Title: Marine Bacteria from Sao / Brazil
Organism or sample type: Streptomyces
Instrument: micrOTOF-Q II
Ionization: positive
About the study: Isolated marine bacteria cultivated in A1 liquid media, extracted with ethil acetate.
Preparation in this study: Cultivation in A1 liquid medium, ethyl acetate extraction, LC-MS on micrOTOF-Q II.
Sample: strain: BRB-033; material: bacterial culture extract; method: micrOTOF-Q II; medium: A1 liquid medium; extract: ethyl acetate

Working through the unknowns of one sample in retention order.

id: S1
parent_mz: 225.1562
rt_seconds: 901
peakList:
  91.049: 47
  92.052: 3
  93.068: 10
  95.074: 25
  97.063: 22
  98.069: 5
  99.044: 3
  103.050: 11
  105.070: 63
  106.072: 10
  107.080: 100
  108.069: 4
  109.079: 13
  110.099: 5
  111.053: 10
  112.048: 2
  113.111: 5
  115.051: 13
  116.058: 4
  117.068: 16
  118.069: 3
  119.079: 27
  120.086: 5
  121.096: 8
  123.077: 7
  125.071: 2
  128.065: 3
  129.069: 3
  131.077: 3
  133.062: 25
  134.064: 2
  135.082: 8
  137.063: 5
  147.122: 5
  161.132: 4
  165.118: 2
Low-mass fragments fit 147.122 C5H15N4O+, 119.079 C4H11N2O2+, 107.080 C3H11N2O2+.

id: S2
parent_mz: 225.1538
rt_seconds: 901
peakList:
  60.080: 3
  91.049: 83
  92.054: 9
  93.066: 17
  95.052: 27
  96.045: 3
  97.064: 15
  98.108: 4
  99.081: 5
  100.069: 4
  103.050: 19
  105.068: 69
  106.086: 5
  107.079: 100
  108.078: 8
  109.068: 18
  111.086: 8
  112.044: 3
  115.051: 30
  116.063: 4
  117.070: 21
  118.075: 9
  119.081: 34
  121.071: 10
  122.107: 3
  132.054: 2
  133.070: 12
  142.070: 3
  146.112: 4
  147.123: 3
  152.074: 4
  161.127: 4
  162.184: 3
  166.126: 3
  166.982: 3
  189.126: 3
Low-mass fragments fit 107.079 C3H11N2O2+, 106.086 C4H12NO2+.

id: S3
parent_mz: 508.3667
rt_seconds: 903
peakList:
  100.073: 23
  101.064: 3
  105.067: 3
  107.085: 2
  118.083: 3
  119.083: 2
  319.237: 3
  320.239: 1
  335.239: 1
  337.254: 10  # C17H37O6+
  338.255: 2
  452.314: 3
  453.318: 1
  454.331: 100  # C29H44NO3+
  455.334: 26
  456.337: 6
  470.327: 2
  471.326: 1
  472.341: 31  # C29H46NO4+
  473.344: 10
  474.351: 1
  490.349: 15  # C29H48NO5+
  491.353: 4
  506.333: 1
  508.360: 7  # precursor
[M+H]+ of C29H49NO6; probably Val-CA, CC(C)C(NC(=O)CCC(C)C1CCC2C3C(O)CC4CC(O)CCC4(C)C3CC(O)C12C)C(=O)O or a near isomer. Likely class: Steroids and steroid derivatives.

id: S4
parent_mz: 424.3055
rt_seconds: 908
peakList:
  91.050: 2
  95.081: 2
  105.069: 7  # C8H9+
  107.082: 4
  109.097: 2
  119.085: 5  # C9H11+
  121.093: 2
  131.083: 3
  133.095: 2
  143.084: 2
  145.101: 3
  271.168: 8
  272.175: 2
  297.182: 2
  307.243: 6
  311.202: 2
  317.225: 6
  318.232: 2
  335.237: 25  # C24H31O+
  336.241: 6
  351.230: 6
  352.233: 2
  353.246: 100  # C24H33O2+
  354.249: 22
  355.258: 3
  369.242: 16
  370.243: 9
  371.257: 49  # C24H35O3+
  372.258: 9
  373.260: 2
  387.254: 6
  388.252: 3
  389.268: 36  # C24H37O4+
  390.270: 8
  407.280: 5  # C24H39O5+
  422.292: 3
[M+NH4]+ of C24H38O5; probably 7-Ketodeoxycholic acid, CC(CCC(=O)O)C1CCC2C3C(=O)CC4CC(O)CCC4(C)C3CC(O)C12C or a near isomer.
Structure candidates for C24H38O5 [M+NH4]+, most likely first: 0.46 7-Ketodeoxycholic acid, CC(CCC(=O)O)C1CCC2C3C(=O)CC4CC(O)CCC4(C)C3CC(O)C12C; 0.54 not listed

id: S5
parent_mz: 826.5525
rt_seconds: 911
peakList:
  281.189: 1
  293.187: 1
  333.221: 5  # C24H29O+
  334.223: 2
  335.235: 2
  351.231: 19  # C24H31O2+
  352.233: 8
  353.245: 7  # C24H33O2+
  369.243: 41
  370.245: 18
  371.252: 5
  387.252: 12  # C24H35O4+
  388.254: 5
  389.267: 2
  407.279: 9  # C24H39O5+
  408.282: 2
  422.290: 100  # C24H40NO5+
  423.293: 51  # C21H43O8+
  424.299: 14
  425.303: 2
C48H76NO10+; most likely C24H36O5 as [2M+NH4]+. No structure assigned. Likely class: Steroids and steroid derivatives. Another ion of the same compound would help confirm this.

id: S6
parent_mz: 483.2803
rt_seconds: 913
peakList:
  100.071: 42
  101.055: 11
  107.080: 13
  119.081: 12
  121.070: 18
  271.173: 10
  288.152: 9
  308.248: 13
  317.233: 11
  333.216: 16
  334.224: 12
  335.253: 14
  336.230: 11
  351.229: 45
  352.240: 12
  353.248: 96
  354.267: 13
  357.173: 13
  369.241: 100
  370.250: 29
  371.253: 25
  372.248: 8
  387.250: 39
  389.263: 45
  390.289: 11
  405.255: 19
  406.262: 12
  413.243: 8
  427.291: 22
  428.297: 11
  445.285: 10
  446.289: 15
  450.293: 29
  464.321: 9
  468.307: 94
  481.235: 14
Low-mass fragments fit 107.080 C3H11N2O2+.

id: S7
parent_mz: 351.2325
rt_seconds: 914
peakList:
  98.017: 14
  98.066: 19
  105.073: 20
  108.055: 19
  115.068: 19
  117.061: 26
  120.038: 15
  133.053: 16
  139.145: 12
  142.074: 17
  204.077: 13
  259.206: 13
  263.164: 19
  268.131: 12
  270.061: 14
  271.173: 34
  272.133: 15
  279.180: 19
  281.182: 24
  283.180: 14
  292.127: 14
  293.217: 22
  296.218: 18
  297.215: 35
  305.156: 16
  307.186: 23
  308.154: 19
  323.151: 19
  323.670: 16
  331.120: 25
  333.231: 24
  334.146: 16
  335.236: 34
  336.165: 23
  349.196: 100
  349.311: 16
Tentative composition C24H31O2+. Possibly formed in the source.

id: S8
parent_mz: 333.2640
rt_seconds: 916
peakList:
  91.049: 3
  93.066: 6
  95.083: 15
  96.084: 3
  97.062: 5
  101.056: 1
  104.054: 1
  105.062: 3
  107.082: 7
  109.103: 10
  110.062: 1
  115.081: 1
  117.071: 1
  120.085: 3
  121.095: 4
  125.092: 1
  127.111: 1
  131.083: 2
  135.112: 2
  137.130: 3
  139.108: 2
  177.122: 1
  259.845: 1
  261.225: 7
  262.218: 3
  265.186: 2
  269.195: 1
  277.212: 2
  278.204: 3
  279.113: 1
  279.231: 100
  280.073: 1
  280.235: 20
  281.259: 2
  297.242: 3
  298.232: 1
Losses from the precursor: 3 H2O to 279.231. Formula candidates: C18H37O5+ (35% of fragment height).

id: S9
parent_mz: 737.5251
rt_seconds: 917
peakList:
  93.068: 1
  95.082: 7
  97.063: 1
  105.069: 1
  107.080: 2
  109.100: 6  # C8H13+
  110.101: 1
  111.110: 1
  119.083: 1
  121.100: 4
  123.117: 6  # C9H15+
  135.119: 3
  137.130: 1
  139.109: 2
  151.142: 1
  261.218: 4  # C18H29O+
  279.232: 50  # C18H31O2+
  280.234: 10
  281.233: 2
  297.243: 100  # C18H33O3+
  298.244: 18
  299.244: 1
  315.252: 43  # C18H35O4+
  316.257: 9
  333.263: 97  # C18H37O5+
  334.267: 24
  335.254: 3
  351.230: 1
  422.296: 2
  550.408: 1
Tentative composition C42H73O10+.

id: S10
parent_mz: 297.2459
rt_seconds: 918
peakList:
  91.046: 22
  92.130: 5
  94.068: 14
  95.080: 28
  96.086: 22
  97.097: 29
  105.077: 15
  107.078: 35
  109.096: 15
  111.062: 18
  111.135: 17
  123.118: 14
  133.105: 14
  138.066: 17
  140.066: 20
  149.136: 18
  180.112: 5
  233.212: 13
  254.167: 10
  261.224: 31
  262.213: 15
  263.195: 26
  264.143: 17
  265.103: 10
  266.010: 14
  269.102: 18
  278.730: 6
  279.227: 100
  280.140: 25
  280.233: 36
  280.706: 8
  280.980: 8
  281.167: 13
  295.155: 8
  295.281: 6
Tentative composition C18H33O3+. The call may need more than this one scan. Much of the strong signal is not assigned to this ion.

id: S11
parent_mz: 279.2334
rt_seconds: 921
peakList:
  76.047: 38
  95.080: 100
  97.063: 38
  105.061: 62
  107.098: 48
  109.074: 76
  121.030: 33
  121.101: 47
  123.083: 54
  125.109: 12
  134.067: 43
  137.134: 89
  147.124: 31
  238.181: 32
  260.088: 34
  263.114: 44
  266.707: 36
Low-mass fragments fit 137.134 C10H17+.

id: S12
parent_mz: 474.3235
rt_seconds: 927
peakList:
  104.079: 10
  105.066: 8
  107.081: 14
  119.088: 5
  133.101: 5  # C10H13+
  137.096: 5  # C9H13O+
  144.089: 7
  264.060: 4
  269.184: 5
  278.086: 5
  283.090: 7
  293.135: 5  # C16H21O5+
  296.121: 5
  308.143: 6
  313.117: 4
  314.066: 5
  320.217: 8  # C19H30NO3+
  331.227: 4  # C21H31O3+
  335.232: 23
  336.228: 10
  353.246: 80  # C24H33O2+
  354.254: 5
  412.279: 6  # C26H38NO3+
  413.062: 4
  419.267: 5
  428.114: 5
  430.288: 6
  435.175: 5
  436.348: 5
  438.297: 47  # C28H40NO3+
  439.297: 12
  442.298: 12  # C27H40NO4+
  455.148: 5
  456.310: 100  # C28H42NO4+
  457.311: 24
  472.299: 68
Tentative composition C28H44NO5+.

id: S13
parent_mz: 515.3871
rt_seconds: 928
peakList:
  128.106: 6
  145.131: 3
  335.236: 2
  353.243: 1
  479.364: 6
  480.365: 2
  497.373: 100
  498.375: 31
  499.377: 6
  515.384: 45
Losses from the precursor: H2O to 497.373. Formula candidates: C31H51N2O4+ (87% of fragment height). Top candidate: [M+H]+ of C31H50N2O4. Under C31H51N2O4+: fragments: 497.373 C31H49N2O3+, 479.364 C31H47N2O2+, 128.106 C7H14NO+.

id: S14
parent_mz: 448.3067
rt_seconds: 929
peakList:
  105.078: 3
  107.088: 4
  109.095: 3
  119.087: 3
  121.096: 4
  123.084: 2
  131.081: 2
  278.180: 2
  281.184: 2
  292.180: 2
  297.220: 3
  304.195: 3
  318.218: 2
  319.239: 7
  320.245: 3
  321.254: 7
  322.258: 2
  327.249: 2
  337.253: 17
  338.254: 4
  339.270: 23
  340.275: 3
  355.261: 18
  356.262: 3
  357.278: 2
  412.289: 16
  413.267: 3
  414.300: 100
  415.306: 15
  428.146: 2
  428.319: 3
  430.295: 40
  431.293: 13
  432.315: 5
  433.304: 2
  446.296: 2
Composition C26H42NO5+; not identified further.

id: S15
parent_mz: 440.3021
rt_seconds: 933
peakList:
  94.070: 5
  105.065: 19
  107.086: 7  # C8H11+
  120.048: 4
  262.173: 5
  266.129: 7
  280.150: 5  # C15H22NO4+
  281.227: 4  # C21H29+
  287.143: 5
  297.191: 5
  306.117: 6
  308.155: 5
  324.132: 13
  333.226: 14  # C17H33O6+
  351.233: 35  # C24H31O2+
  352.242: 10
  355.214: 6
  357.234: 9
  360.201: 4
  361.168: 6
  367.220: 5
  369.242: 48  # C24H33O3+
  370.247: 10
  373.197: 5
  375.260: 4
  386.246: 4
  387.247: 67  # C24H35O4+
  388.263: 10
  389.272: 6
  394.138: 6
  403.259: 9
  404.278: 5  # C24H38NO4+
  405.267: 100
  406.270: 23
  421.285: 5
  438.189: 6
Tentative composition C24H42NO6+.

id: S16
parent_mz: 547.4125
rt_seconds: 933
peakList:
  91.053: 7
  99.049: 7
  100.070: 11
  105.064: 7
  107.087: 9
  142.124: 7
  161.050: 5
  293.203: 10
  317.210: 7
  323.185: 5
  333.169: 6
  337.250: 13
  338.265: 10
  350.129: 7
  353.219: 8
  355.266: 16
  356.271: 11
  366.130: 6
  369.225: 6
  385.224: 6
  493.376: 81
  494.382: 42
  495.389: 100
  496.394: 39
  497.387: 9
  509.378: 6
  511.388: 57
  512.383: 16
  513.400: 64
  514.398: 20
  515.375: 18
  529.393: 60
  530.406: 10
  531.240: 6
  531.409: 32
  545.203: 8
Tentative composition C32H55N2O5+.
